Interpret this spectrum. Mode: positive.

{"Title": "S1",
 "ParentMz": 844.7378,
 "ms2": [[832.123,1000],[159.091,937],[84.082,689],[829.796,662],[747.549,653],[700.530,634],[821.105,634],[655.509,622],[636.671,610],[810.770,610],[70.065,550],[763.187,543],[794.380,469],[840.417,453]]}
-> Ion formula probably C53H98NO6+. Much of the strong signal is not assigned to this ion. The spectrum may be mixed. RT 10.0 min. CE 15.

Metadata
MS platform: Waters SYNAPT G2-S
